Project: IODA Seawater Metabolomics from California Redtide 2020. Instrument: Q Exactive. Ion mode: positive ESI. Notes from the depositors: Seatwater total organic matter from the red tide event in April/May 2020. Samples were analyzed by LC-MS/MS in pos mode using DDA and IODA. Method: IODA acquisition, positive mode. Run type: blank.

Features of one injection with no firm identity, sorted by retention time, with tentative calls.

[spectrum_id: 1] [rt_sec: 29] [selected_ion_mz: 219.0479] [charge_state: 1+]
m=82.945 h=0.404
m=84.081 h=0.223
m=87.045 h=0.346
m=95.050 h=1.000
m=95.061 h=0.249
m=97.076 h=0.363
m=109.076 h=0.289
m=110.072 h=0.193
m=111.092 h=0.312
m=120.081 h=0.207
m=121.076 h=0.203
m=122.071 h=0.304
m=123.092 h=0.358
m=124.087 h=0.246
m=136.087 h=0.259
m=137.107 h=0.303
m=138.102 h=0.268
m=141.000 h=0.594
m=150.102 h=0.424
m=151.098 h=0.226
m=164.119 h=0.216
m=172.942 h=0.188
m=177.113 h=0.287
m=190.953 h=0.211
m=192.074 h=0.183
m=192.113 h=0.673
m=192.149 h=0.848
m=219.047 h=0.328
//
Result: Fragments with one fitting formula: 122.071 C6H8N3+, 110.072 C5H8N3+, 95.061 C5H7N2+, 95.050 C6H7O+, 87.045 C4H7O2+. Possible markers: 110.072 (histidine immonium).

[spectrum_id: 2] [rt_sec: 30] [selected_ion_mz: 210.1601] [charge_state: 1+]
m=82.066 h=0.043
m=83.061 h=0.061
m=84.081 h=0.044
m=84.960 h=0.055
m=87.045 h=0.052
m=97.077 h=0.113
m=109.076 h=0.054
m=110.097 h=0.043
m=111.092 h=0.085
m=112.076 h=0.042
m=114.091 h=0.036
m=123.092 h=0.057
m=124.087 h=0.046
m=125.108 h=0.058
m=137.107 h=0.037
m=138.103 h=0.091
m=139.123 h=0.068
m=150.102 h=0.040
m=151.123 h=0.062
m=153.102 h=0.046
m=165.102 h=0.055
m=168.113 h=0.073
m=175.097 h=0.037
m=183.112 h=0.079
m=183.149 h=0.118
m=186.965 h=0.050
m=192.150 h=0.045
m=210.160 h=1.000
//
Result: Losses from the precursor: H2O to 192.150, C3H6 to 168.113, C2H7N to 165.102. Fragments with one fitting formula: 168.113 C8H14N3O+, 151.123 C9H15N2+, 139.123 C8H15N2+, 138.103 C7H12N3+, 125.108 C7H13N2+, 124.087 C6H10N3+, 114.091 C6H12NO+, 112.076 C6H10NO+, 111.092 C6H11N2+, 110.097 C7H12N+, 109.076 C6H9N2+, 97.077 C5H9N2+, 84.081 C5H10N+, 83.061 C4H7N2+, 82.066 C5H8N+. Possible markers: 84.081 (lysine or pipecolate immonium).

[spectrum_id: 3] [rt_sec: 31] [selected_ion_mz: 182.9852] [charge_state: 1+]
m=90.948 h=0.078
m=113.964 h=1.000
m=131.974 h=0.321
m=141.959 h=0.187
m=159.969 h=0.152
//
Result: Likely inorganic or metal-containing ion.

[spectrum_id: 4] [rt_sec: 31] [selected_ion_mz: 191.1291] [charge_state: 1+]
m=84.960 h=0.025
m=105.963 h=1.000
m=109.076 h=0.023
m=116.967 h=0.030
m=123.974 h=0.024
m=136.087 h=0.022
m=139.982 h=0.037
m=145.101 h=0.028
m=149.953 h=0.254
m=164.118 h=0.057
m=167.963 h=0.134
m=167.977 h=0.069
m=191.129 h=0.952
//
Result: Best ion formula, uncertain: C10H15N4+. The call may need more than this one scan. Much of the strong signal is not assigned to this ion.

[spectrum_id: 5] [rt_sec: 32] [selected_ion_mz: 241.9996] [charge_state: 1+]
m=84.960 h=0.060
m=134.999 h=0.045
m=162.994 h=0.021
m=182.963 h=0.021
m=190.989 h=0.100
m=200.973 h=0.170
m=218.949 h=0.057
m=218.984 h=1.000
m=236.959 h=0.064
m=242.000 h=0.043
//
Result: Likely inorganic or metal-containing ion.

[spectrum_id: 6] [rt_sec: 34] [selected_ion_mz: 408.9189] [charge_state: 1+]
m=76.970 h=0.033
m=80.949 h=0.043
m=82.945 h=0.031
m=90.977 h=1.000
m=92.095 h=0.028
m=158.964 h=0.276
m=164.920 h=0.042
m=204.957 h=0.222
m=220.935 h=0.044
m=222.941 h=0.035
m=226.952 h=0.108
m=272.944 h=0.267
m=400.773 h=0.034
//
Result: Likely inorganic or metal-containing ion.

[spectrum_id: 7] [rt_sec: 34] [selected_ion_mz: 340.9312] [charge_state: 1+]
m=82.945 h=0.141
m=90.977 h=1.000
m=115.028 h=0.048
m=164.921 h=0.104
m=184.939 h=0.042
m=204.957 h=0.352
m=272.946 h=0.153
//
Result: Likely inorganic or metal-containing ion.

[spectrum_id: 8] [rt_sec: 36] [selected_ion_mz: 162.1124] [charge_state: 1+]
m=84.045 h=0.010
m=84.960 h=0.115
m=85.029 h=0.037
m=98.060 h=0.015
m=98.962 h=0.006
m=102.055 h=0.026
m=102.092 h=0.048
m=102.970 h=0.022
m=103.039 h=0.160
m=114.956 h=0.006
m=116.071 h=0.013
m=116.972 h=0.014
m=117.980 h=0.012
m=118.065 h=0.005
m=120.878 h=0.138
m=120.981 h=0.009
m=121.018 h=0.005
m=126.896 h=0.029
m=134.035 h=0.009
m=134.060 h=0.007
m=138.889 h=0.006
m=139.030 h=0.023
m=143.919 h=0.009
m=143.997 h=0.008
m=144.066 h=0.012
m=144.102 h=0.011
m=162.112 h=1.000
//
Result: Best ion formula, uncertain: C7H16NO3+.

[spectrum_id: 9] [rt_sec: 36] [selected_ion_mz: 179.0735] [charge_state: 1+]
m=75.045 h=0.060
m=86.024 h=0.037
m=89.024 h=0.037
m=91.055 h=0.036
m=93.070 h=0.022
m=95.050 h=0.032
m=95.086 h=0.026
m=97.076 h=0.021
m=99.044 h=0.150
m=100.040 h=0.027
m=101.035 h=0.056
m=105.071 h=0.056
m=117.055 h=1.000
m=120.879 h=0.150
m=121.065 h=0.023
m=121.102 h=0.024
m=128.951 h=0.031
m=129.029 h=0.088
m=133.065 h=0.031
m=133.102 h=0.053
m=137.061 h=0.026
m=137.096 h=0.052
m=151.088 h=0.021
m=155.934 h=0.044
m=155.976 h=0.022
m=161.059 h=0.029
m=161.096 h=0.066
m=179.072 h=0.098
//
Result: The ion is C7H15O3S+. A better scan would help confirm this.
Peak assignments: m/z 75.045 C3H7O2+; m/z 99.044 C5H7O2+; m/z 117.055 C5H9O3+

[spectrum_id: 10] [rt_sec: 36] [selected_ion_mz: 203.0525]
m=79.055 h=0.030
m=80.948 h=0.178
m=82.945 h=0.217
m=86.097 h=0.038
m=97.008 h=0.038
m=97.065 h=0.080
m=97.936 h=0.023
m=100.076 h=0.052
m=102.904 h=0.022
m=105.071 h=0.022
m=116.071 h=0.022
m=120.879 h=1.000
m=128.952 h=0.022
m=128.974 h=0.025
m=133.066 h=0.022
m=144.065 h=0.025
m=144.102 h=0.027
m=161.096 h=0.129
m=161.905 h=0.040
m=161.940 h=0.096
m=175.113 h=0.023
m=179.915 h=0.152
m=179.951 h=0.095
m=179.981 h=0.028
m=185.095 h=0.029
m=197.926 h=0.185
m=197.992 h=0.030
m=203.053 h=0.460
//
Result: Best ion formula, uncertain: C6H12NaO6+. A better scan would help confirm this. Much of the strong signal is not assigned to this ion.

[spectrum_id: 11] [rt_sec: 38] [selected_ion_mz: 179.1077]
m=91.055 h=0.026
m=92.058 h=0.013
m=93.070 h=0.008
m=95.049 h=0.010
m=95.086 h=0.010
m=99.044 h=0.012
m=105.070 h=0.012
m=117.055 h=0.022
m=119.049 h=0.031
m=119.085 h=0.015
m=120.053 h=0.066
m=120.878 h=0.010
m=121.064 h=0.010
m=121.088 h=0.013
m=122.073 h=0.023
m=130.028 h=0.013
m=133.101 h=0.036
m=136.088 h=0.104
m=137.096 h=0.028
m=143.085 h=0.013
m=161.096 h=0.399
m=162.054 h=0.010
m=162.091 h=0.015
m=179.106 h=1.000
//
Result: Ion C11H15O2+, likely [M+H]+ of C11H14O2; structure open.
Peak assignments: m/z 91.055 C7H7+; m/z 119.049 C8H7O+; m/z 133.101 C10H13+; m/z 136.088 C9H12O+•; m/z 161.096 C11H13O+; m/z 179.106 C11H15O2+ (precursor)

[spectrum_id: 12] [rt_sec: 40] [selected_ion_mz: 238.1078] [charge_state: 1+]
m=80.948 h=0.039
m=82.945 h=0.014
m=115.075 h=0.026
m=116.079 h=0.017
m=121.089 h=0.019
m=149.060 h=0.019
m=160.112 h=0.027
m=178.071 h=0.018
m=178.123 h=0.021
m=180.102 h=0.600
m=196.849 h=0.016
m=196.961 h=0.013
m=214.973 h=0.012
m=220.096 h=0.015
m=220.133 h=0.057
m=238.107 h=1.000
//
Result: Best ion formula, uncertain: C12H16NO4+. A better scan would help confirm this.
Peak assignments: m/z 115.075 C6H11O2+; m/z 160.112 C11H14N+; m/z 180.102 C10H14NO2+; m/z 238.107 C12H16NO4+ (precursor)

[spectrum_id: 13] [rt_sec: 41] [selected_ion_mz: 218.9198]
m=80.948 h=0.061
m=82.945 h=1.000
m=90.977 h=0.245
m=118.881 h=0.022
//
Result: Best ion formula, uncertain: C3HCl2F3NaO2+.
Peak assignments: m/z 82.945 CHCl2+
Possible structures for C3HCl2F3O2 [M+Na]+ (probability): 0.36 dichloromethyl 2,2,2-trifluoroacetate, O=C(OC(Cl)Cl)C(F)(F)F; 0.64 none of these

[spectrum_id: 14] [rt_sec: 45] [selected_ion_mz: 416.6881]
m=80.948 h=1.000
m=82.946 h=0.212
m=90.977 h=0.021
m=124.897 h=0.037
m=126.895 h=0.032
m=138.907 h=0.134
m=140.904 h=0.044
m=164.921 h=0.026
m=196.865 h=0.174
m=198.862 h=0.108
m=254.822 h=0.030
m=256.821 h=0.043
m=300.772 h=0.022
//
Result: Likely inorganic or metal-containing ion.

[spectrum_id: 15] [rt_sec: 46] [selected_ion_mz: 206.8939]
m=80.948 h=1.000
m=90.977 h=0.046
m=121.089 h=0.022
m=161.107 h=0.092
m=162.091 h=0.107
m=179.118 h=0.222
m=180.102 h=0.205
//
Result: Reads as salt cluster ion (CHO2Cl2Na4+).

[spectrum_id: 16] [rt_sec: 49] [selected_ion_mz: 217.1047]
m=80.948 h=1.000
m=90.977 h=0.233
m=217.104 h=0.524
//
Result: Likely inorganic or metal-containing ion. A better scan would help confirm this.

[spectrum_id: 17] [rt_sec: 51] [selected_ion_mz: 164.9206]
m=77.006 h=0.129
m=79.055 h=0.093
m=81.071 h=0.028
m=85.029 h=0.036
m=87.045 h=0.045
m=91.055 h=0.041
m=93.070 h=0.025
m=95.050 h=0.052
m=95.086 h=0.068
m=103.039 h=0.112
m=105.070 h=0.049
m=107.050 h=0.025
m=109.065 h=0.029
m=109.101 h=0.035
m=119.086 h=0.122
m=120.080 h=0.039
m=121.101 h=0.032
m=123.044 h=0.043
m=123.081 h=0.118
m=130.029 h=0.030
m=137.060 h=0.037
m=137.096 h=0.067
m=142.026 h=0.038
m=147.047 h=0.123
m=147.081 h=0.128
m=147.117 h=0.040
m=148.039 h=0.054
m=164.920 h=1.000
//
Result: Unknown.

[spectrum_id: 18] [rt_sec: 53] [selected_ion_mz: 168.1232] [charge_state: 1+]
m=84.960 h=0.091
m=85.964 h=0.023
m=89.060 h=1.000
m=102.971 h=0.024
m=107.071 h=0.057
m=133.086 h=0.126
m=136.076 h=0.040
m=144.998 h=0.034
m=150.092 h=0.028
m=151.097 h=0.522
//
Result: Likely Triethylene glycol, OCCOCCOCCO (C6H14O4, [M+NH4]+).
Peak assignments: m/z 89.060 C4H9O2+ from *CCOCCO; m/z 107.071 C4H11O3+ from *OCCOCCO; m/z 133.086 C6H13O3+; m/z 151.097 C6H15O4+
Possible structures for C6H14O4 [M+NH4]+ (probability): 0.81 Triethylene glycol, OCCOCCOCCO; 0.19 none of these

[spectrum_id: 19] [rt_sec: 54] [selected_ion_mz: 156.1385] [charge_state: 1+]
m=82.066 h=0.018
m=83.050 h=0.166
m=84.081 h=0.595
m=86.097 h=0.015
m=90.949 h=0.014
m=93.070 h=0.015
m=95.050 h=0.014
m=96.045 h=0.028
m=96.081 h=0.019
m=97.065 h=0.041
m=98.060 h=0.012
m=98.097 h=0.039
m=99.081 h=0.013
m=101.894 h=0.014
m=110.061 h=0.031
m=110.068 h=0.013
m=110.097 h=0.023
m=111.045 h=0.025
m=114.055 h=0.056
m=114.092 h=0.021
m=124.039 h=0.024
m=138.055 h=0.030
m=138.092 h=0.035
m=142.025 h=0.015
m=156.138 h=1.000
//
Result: Ion C9H18NO+, likely [M+H]+ of C9H17NO; structure open.
Peak assignments: m/z 83.050 C5H7O+; m/z 84.081 C5H10N+; m/z 97.065 C6H9O+; m/z 98.097 C6H12N+; m/z 156.138 C9H18NO+ (precursor)
